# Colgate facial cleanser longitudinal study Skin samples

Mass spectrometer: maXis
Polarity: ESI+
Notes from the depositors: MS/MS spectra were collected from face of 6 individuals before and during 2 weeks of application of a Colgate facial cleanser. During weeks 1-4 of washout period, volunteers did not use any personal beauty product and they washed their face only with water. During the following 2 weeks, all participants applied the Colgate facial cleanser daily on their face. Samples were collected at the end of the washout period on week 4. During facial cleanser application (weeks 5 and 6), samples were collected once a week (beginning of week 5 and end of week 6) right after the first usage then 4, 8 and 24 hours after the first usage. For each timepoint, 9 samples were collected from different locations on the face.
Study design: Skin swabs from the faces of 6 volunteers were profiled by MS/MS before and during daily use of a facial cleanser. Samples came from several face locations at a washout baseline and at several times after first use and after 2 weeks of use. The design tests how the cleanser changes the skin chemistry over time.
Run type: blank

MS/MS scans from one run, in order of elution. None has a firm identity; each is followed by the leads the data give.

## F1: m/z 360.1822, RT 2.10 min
105.0326 171 C7H5O+
163.0754 999 C10H11O2+
165.0767 150 C6H13O5+
216.1414 133
241.9772 204
251.0852 155
261.1260 199 C19H17O+
298.2418 144
325.2081 144
333.1159 150
-> Ion formula probably C20H26NO5+. A better scan would help confirm this.

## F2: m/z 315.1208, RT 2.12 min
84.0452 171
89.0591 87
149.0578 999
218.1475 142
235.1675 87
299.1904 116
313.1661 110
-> Ion formula C18H19O5+; adduct and structure open. A better scan would help confirm this. Some main peaks are unassigned, so the spectrum may be mixed.

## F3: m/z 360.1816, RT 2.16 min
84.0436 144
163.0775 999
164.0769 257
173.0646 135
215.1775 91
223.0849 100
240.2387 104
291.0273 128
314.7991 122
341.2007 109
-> Ion formula probably C20H26NO5+. A better scan would help confirm this. Some main peaks are unassigned, so the spectrum may be mixed.

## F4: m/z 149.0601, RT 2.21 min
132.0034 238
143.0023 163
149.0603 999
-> Ion formula probably C9H9O2+. A better scan would help confirm this.

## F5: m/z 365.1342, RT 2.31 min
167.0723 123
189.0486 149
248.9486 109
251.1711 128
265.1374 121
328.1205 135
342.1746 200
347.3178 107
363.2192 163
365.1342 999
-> Ion formula probably C20H22NaO5+. Another ion of the same compound would help confirm this.

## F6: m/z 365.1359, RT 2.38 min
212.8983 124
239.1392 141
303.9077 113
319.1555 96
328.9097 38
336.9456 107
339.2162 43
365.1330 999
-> Ion formula probably C20H22NaO5+. Another ion of the same compound would help confirm this.

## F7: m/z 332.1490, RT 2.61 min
95.0108 97
105.0361 129
149.0595 999 C9H9O2+
150.0677 125
165.0629 91
197.0775 70
205.0408 68
255.2052 78
271.0443 84
311.1919 126
-> Ion formula probably C18H22NO5+. A better scan would help confirm this.

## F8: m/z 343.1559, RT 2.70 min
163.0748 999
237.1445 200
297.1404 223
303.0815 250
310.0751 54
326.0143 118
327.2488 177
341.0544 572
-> Ion formula probably C20H23O5+. A better scan would help confirm this. Some main peaks are unassigned, so the spectrum may be mixed.

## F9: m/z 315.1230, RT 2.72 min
149.0597 999 C9H9O2+
151.0612 91
205.1951 135
272.8978 54
287.1759 75
295.0104 153
-> Ion formula probably C18H19O5+.
Structure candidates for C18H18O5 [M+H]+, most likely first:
- 0.15 Diethylene glycol dibenzoate, O=C(OCCOCCOC(=O)c1ccccc1)c1ccccc1
- 0.85 other

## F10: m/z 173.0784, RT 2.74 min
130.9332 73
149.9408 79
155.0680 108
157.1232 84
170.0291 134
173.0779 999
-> Ion formula probably C6H14NaO4+.

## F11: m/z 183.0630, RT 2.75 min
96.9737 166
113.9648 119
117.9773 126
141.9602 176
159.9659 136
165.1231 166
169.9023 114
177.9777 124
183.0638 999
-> Reads as inorganic or metal-containing ion. A better scan would help confirm this.

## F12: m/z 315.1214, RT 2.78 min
100.0793 98
109.0993 77
149.0596 999 C9H9O2+
167.0449 59
169.0926 99
223.0944 91 C12H15O4+
254.0888 46
276.1938 57
281.2398 70
297.0177 170
-> Ion formula probably C18H19O5+.
Structure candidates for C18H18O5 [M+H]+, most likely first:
- 0.12 Diethylene glycol dibenzoate, O=C(OCCOCCOC(=O)c1ccccc1)c1ccccc1
- 0.88 other

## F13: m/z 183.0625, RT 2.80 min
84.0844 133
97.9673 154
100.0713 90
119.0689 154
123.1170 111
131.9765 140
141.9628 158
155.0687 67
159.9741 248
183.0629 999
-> Reads as inorganic or metal-containing ion. A better scan would help confirm this.

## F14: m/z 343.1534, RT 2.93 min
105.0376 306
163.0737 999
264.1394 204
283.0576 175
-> [M+H]+ of C20H22O5; best candidate, uncertain: Di(propylene glycol) dibenzoate, CC(COCC(C)OC(=O)c1ccccc1)OC(=O)c1ccccc1. Some main peaks are unassigned, so the spectrum may be mixed.

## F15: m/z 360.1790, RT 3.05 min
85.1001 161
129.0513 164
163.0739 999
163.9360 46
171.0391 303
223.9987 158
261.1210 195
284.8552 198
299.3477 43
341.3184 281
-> Ion formula probably C20H26NO5+. Another ion of the same compound would help confirm this. Some main peaks are unassigned, so the spectrum may be mixed.

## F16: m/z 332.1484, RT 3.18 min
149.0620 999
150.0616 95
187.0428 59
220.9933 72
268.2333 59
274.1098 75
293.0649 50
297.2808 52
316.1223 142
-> Ion formula probably C18H22NO5+. A better scan would help confirm this. Some main peaks are unassigned, so the spectrum may be mixed.

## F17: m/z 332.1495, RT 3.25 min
99.1125 138
105.0318 110
149.0585 999 C9H9O2+
150.0669 361
199.1074 149
215.0282 102
235.0904 99
271.0711 145
291.1157 130
303.2001 106
-> Ion formula probably C18H22NO5+.

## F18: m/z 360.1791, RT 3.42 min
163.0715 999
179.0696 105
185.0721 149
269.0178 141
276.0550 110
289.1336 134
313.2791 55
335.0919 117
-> Ion formula probably C20H26NO5+. Some main peaks are unassigned, so the spectrum may be mixed.

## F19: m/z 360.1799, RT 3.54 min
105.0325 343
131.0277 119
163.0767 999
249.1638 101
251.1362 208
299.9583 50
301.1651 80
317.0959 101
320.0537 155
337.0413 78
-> Ion formula probably C20H26NO5+.

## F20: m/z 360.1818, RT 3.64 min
105.0343 83 C7H5O+
159.0336 100
163.0744 999 C10H11O2+
201.2077 123
248.0718 77
301.1717 94
301.2213 88
302.1504 101
343.1462 100
344.1054 88
-> [M+NH4]+ of C20H22O5; a weak lead is Di(propylene glycol) dibenzoate, CC(COCC(C)OC(=O)c1ccccc1)OC(=O)c1ccccc1 or something close to it. A better scan would help confirm this.
Structure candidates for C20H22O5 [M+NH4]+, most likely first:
- 0.23 Di(propylene glycol) dibenzoate, CC(COCC(C)OC(=O)c1ccccc1)OC(=O)c1ccccc1
- 0.08 2-(2-benzoyloxypropoxy)propyl benzoate, CC(COC(=O)c1ccccc1)OCC(C)OC(=O)c1ccccc1
- 0.07 2-(1-benzoyloxypropan-2-yloxy)propyl benzoate, CC(COC(=O)c1ccccc1)OC(C)COC(=O)c1ccccc1
- 0.06 3-(3-benzoyloxypropoxy)propyl benzoate, O=C(OCCCOCCCOC(=O)c1ccccc1)c1ccccc1
- 0.56 other

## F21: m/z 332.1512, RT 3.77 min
87.0476 83
149.0597 999 C9H9O2+
150.0644 107
209.1208 80
235.1087 89
245.1503 90
308.0499 41
312.8970 44
-> Ion formula probably C18H22NO5+. A better scan would help confirm this.
Structure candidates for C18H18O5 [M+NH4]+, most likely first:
- 0.29 Diethylene glycol dibenzoate, O=C(OCCOCCOC(=O)c1ccccc1)c1ccccc1
- 0.71 other

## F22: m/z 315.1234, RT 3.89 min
105.0344 164 C7H5O+ benzoyl
137.1325 85
142.9505 99
149.0606 999 C9H9O2+ (*CCOC(=O)c1ccccc1)
150.0632 105
151.0572 103
203.1076 139 C13H15O2+
293.0416 105
297.1283 133
313.3109 93
-> Likely Diethylene glycol dibenzoate, O=C(OCCOCCOC(=O)c1ccccc1)c1ccccc1 (C18H18O5, [M+H]+). A better scan would help confirm this.
Structure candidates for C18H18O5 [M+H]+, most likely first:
- 0.85 Diethylene glycol dibenzoate, O=C(OCCOCCOC(=O)c1ccccc1)c1ccccc1
- 0.15 other

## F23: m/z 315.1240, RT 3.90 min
149.0588 999 C9H9O2+
150.0614 193
196.1619 76
217.0770 71
219.1107 99
232.1113 56
281.2531 62
297.1725 75
298.2100 118
313.1533 79
-> Ion formula probably C18H19O5+. A better scan would help confirm this.
Structure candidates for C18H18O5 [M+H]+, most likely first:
- 0.24 Diethylene glycol dibenzoate, O=C(OCCOCCOC(=O)c1ccccc1)c1ccccc1
- 0.76 other

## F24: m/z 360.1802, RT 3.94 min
95.0829 165
163.0758 999 C10H11O2+
190.0528 71
225.1565 122
247.0432 61
275.0083 299
278.0122 120
302.1399 87 C17H20NO4+
331.2266 118
339.2142 85
-> Ion formula probably C20H26NO5+. Another ion of the same compound would help confirm this.

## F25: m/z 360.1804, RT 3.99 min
115.0425 100
143.1063 104 C8H15O2+
145.0482 79 C6H9O4+
163.0741 999 C10H11O2+
164.0742 206
266.8460 86
287.1171 137
288.1607 81 C17H22NO3+
336.8953 116
339.2165 111
-> Ion formula probably C20H26NO5+.

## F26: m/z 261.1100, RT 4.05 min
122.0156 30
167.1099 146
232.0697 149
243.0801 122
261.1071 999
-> Ion formula probably C13H18NaO4+. A better scan would help confirm this.

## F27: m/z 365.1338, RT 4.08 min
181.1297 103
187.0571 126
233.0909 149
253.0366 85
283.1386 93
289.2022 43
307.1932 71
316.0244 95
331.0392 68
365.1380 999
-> Ion formula C20H22NaO5+; adduct and structure open. Another ion of the same compound would help confirm this.

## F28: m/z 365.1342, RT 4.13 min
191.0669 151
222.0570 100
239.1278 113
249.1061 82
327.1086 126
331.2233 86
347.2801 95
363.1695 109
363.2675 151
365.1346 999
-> Ion formula probably C20H22NaO5+. Another ion of the same compound would help confirm this.

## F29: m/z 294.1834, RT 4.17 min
91.0573 261
97.0649 111 C6H9O+
117.0732 115
191.0827 125
204.0945 168
215.0343 182
219.2145 117
233.1312 999 C18H17+
234.1348 138
294.1855 447 C20H24NO+ precursor
-> Ion formula probably C20H24NO+. Class: Dibenzocycloheptenes.

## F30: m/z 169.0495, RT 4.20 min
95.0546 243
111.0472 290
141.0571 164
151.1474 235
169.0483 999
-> Ion formula probably C8H9O4+.

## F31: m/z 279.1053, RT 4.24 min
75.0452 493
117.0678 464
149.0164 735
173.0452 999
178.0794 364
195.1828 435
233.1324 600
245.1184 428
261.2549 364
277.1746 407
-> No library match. No formula scored well. Neutral losses: H2S to 245.1184. Low-mass fragments fit 75.0452 C3H7O2+.

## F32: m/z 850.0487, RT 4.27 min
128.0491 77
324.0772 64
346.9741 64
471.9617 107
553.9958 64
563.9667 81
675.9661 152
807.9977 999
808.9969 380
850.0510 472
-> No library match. No formula scored well. Neutral losses: C3H6 to 807.9977. Low-mass fragments fit 128.0491 C9H6N+.

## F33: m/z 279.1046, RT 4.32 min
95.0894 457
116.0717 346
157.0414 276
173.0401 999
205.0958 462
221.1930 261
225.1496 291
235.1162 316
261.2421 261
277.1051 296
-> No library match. No formula scored well. Neutral losses: CO2 to 235.1162.

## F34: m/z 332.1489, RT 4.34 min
105.0312 87
149.0591 999 C9H9O2+
150.0617 371
169.0492 94 C8H9O4+
251.1945 61
273.1037 61
294.9058 69
310.9701 78
330.1686 147
330.2208 80
-> Ion formula probably C18H22NO5+. A better scan would help confirm this.
